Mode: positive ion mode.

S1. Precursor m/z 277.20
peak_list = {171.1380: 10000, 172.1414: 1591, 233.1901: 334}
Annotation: Not annotated. Elutes at 514 s.

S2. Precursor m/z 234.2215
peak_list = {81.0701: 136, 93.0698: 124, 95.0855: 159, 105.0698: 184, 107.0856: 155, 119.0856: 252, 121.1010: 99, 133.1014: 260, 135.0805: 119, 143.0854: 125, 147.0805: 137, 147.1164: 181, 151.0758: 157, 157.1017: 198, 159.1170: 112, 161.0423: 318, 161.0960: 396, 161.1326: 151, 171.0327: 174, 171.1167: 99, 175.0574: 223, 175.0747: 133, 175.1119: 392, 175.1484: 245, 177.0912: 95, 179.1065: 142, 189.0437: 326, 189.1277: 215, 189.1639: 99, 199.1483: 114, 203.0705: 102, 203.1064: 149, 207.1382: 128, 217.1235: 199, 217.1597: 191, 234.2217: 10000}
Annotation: By mass alone: 161.1326 C12H17+, 147.1164 C11H15+, 133.1014 C10H13+, 119.0856 C9H11+, 107.0856 C8H11+, 105.0698 C8H9+, 95.0855 C7H11+, 81.0701 C6H9+. Elutes at 517 s.

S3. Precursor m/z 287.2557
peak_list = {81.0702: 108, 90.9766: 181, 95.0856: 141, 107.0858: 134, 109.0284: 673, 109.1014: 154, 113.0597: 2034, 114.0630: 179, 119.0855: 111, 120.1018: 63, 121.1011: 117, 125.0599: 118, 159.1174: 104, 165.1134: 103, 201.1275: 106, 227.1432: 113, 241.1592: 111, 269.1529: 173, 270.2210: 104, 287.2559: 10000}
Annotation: By mass alone: 81.0702 C6H9+. Elutes at 519 s.

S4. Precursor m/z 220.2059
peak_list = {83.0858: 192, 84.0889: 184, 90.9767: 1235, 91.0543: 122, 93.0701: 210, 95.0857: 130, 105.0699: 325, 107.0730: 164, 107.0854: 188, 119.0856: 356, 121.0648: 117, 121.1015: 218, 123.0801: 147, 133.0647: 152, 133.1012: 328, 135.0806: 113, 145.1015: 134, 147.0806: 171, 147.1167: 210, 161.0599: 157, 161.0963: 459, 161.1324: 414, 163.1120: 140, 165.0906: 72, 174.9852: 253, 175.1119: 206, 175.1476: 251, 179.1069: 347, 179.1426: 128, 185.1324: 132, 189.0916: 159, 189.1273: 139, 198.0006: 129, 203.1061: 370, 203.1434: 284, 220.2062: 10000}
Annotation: By mass alone: 161.1324 C12H17+, 147.1167 C11H15+, 133.1012 C10H13+, 121.1015 C9H13+, 119.0856 C9H11+, 105.0699 C8H9+, 93.0701 C7H9+, 83.0858 C6H11+. Elutes at 521 s.

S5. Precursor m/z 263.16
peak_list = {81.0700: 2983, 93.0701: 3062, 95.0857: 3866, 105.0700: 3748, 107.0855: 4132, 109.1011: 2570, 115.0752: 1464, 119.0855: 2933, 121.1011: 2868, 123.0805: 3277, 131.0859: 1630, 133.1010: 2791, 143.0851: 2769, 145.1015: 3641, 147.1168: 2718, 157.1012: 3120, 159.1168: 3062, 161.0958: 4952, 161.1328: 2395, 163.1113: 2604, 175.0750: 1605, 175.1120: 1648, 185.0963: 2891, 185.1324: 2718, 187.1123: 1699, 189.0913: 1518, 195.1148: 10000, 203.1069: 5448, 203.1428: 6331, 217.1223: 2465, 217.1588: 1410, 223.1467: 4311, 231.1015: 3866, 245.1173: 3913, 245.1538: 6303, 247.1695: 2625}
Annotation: By mass alone: 161.1328 C12H17+, 145.1015 C11H13+, 121.1011 C9H13+, 109.1011 C8H13+, 107.0855 C8H11+, 95.0857 C7H11+, 93.0701 C7H9+, 81.0700 C6H9+. Elutes at 521 s.

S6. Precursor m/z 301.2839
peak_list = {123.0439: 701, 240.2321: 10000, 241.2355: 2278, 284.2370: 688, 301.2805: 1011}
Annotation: Unassigned. Elutes at 522 s.

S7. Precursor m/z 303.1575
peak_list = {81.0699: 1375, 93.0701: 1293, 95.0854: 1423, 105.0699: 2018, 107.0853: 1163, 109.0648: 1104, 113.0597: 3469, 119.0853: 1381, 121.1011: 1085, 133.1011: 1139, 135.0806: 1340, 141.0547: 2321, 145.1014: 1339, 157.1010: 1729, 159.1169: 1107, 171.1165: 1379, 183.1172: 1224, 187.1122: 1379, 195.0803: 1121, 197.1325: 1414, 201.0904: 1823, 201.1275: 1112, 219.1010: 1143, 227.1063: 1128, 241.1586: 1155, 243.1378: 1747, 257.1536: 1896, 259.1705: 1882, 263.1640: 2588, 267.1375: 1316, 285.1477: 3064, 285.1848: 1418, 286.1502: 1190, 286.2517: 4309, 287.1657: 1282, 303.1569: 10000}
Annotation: By mass alone: 157.1010 C12H13+, 145.1014 C11H13+, 119.0853 C9H11+, 107.0853 C8H11+, 105.0699 C8H9+, 95.0854 C7H11+, 93.0701 C7H9+, 81.0699 C6H9+. Elutes at 523 s.

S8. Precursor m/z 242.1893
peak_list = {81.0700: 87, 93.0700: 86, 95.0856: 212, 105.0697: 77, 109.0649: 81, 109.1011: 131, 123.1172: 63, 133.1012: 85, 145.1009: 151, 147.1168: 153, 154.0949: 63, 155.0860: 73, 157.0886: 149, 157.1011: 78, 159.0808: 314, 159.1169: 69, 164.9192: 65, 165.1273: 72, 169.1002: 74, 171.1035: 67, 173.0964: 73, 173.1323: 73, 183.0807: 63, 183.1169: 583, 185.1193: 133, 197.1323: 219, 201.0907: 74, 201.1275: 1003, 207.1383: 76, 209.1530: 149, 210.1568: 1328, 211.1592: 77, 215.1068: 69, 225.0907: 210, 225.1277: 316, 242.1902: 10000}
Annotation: By mass alone: 157.1011 C12H13+, 147.1168 C11H15+, 145.1009 C11H13+, 133.1012 C10H13+, 109.1011 C8H13+, 95.0856 C7H11+, 93.0700 C7H9+, 81.0700 C6H9+. Elutes at 524 s.

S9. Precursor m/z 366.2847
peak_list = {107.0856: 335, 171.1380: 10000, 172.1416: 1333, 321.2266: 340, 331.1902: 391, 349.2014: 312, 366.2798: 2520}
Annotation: No confident match or formula. Elutes at 525 s.

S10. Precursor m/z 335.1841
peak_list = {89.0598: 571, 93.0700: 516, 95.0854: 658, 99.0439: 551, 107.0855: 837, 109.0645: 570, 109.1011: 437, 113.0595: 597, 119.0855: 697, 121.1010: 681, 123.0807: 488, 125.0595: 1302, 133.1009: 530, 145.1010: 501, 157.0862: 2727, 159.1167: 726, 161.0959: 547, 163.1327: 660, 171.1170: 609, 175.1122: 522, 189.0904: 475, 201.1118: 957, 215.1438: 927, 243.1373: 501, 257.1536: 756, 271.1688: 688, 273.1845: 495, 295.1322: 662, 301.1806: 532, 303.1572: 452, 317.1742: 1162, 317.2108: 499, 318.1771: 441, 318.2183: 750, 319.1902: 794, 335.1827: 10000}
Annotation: By mass alone: 171.1170 C13H15+, 163.1327 C8H19O3+, 159.1167 C12H15+, 121.1010 C9H13+, 119.0855 C9H11+, 107.0855 C8H11+, 95.0854 C7H11+, 89.0598 C4H9O2+. Possible markers: 89.0598 (polyethylene glycol unit). Elutes at 526 s.

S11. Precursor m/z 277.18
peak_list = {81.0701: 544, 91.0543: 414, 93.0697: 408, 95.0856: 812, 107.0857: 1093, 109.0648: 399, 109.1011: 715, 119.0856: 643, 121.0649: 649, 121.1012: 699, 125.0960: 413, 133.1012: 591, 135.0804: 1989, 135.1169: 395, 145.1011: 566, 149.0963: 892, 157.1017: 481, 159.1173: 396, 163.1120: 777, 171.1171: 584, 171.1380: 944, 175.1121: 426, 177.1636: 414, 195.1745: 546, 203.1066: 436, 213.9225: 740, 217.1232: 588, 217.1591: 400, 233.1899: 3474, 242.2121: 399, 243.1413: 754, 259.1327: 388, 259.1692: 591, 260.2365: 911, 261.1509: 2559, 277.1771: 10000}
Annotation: By mass alone: 171.1171 C13H15+, 145.1011 C11H13+, 133.1012 C10H13+, 121.1012 C9H13+, 119.0856 C9H11+, 109.1011 C8H13+, 107.0857 C8H11+, 95.0856 C7H11+. Elutes at 527 s.

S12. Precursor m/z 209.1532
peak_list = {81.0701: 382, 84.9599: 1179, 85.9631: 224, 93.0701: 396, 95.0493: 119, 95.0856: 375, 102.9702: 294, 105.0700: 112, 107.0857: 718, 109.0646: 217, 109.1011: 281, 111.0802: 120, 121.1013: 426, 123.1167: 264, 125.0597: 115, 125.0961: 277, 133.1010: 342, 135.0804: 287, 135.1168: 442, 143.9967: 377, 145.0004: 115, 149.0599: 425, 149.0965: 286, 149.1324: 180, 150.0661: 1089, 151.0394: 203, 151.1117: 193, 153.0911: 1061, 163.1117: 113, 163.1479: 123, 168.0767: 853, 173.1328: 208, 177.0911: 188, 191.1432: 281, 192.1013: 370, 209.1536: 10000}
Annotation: By mass alone: 135.1168 C10H15+, 133.1010 C10H13+, 121.1013 C9H13+, 109.1011 C8H13+, 107.0857 C8H11+, 95.0856 C7H11+, 93.0701 C7H9+, 81.0701 C6H9+. Elutes at 528 s.

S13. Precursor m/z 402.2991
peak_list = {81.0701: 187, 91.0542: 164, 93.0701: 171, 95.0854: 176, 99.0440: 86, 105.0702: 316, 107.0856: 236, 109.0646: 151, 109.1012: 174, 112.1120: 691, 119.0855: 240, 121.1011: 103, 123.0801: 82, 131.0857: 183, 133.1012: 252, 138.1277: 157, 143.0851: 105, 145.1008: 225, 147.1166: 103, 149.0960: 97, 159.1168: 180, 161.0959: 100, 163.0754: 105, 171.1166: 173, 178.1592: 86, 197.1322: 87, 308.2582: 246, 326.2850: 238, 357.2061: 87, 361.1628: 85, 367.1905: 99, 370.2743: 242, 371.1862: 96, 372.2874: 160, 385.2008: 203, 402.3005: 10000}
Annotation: By mass alone: 145.1008 C11H13+, 133.1012 C10H13+, 131.0857 C10H11+, 119.0855 C9H11+, 112.1120 C7H14N+, 107.0856 C8H11+, 105.0702 C8H9+, 81.0701 C6H9+. Elutes at 529 s.

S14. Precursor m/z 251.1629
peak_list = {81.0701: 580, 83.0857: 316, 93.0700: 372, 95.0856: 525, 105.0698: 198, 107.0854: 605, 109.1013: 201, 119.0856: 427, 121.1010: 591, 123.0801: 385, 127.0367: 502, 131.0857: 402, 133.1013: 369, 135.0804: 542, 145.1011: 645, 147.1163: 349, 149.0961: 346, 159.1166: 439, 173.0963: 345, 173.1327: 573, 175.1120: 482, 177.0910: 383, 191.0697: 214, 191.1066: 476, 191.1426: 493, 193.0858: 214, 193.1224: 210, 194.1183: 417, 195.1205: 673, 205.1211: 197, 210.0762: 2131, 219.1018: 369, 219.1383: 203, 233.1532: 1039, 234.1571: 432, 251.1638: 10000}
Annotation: By mass alone: 173.1327 C13H17+, 159.1166 C12H15+, 145.1011 C11H13+, 121.1010 C9H13+, 119.0856 C9H11+, 107.0854 C8H11+, 95.0856 C7H11+, 81.0701 C6H9+. Elutes at 529 s.

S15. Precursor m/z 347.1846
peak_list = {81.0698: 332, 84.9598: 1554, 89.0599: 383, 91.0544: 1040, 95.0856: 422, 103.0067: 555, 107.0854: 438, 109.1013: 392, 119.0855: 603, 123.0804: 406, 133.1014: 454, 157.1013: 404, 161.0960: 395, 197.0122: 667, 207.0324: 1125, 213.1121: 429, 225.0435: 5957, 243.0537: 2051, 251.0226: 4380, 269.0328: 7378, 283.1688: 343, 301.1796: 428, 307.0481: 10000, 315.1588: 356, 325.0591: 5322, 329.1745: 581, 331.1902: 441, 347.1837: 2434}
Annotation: By mass alone: 119.0855 C9H11+, 91.0544 C7H7+. Elutes at 532 s.

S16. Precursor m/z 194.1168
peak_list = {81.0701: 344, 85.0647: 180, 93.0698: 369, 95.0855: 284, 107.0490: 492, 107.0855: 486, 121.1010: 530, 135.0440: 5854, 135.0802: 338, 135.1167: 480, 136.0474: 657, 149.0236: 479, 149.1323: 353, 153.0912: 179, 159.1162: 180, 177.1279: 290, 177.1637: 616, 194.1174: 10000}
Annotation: By mass alone: 135.1167 C10H15+, 121.1010 C9H13+, 107.0855 C8H11+, 93.0698 C7H9+, 81.0701 C6H9+. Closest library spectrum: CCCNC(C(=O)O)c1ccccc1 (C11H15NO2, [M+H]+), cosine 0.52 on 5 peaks; too weak to name it. Elutes at 532 s.

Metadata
Source given for the study: environmental samples
MS platform: Q Exactive
Preparation in this study: Seawater extracted on PPL solid-phase cartridges, eluted with methanol; LC-MS/MS in positive mode on a Q Exactive.
Study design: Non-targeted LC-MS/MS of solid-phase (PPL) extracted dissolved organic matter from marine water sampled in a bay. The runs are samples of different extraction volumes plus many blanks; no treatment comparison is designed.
Method: positive mode
Extract: PPL solid-phase extraction
Material: seawater dissolved organic matter
Title: Marine DOM Hawaii K-Bay Survey
MassIVE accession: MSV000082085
